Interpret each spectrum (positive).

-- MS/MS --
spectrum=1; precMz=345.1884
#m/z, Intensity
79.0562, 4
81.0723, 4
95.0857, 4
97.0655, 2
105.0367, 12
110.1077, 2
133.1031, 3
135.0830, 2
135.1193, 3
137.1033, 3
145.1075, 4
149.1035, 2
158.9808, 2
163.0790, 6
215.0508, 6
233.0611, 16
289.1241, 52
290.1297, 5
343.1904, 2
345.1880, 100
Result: Losses from the precursor: C4H8 to 289.1241. Fragments with one fitting formula: 79.0562 C6H7+. Formula: undetermined. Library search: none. Retention 6.4 min.

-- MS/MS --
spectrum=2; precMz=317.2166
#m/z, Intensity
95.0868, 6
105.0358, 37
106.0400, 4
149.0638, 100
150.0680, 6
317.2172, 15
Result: Fragments with one fitting formula: 95.0868 C7H11+. Ranked ion formulas (unconfirmed): C17H33O3S+ (score 0.33, explains 76%). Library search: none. Retention 6.6 min.

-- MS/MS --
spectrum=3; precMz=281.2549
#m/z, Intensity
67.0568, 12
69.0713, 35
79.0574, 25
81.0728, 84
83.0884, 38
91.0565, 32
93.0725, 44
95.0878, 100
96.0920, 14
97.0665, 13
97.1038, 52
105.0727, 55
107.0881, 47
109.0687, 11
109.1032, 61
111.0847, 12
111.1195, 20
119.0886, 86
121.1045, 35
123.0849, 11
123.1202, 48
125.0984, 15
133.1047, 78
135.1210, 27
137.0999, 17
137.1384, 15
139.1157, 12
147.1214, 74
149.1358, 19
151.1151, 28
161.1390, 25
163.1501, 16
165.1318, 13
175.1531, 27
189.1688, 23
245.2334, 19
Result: Losses from the precursor: 2 H2O to 245.2334. Fragments with one fitting formula: 69.0713 C5H9+. Formula: undetermined. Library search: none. Retention 6.7 min.

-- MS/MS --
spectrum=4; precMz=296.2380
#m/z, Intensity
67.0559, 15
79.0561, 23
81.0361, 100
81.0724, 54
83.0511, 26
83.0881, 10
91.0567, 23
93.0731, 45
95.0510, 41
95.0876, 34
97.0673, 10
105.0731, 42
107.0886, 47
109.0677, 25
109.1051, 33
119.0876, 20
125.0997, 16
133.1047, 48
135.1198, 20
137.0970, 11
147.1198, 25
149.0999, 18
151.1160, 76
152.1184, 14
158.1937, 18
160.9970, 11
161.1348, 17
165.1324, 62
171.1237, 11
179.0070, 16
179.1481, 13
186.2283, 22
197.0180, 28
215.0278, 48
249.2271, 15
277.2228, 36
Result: Fragments with one fitting formula: 95.0510 C6H7O+, 83.0511 C5H7O+, 79.0561 C6H7+, 67.0559 C5H7+. Formula: undetermined. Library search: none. Retention 6.8 min.

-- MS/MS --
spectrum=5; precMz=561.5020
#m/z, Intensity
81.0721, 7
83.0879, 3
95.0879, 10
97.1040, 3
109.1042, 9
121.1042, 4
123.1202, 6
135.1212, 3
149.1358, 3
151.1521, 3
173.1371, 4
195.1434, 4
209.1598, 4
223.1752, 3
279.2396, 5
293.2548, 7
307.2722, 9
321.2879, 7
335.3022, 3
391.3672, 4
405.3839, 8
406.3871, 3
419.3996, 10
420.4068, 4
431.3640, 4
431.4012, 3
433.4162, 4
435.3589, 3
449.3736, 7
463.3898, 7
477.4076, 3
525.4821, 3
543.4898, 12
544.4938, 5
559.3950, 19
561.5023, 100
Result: Losses from the precursor: H2O to 543.4898, 2 H2O to 525.4821. Formula: undetermined. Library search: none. Retention 6.8 min.

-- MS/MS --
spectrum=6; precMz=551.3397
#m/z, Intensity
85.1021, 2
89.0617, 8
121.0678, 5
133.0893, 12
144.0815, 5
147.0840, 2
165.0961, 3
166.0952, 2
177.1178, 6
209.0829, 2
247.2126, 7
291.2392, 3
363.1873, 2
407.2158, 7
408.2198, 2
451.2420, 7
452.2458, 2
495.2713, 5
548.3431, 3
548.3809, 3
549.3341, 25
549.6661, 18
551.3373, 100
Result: Fragments with one fitting formula: 89.0617 C4H9O2+, 85.1021 C6H13+. Possible markers: 89.0617 (polyethylene glycol unit). Formula: undetermined. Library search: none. Retention 6.8 min.

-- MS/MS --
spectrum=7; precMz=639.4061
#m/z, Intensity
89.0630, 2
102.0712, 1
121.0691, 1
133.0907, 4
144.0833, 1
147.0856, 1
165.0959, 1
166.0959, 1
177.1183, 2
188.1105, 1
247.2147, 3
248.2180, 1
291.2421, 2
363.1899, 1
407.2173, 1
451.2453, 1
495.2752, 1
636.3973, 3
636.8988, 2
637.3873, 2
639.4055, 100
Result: Tentative composition C33H60NaO10+. This ion alone may not settle the call. Retention 6.9 min.

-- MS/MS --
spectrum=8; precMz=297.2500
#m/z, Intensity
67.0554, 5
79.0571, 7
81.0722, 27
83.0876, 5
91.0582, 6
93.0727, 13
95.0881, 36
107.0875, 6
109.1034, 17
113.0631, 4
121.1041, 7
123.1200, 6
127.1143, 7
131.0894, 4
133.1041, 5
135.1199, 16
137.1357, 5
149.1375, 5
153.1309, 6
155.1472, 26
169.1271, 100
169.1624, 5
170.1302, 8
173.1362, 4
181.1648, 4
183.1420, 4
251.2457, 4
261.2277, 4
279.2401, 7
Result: Fragments with one fitting formula: 67.0554 C5H7+. Formula: undetermined. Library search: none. Retention 7.0 min.

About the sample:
Species: Homo sapiens
Mass spectrometer: impact
Material: Urine
Method: C18 RP-UHPLC, positive mode, Bruker Maxis Impact
Project: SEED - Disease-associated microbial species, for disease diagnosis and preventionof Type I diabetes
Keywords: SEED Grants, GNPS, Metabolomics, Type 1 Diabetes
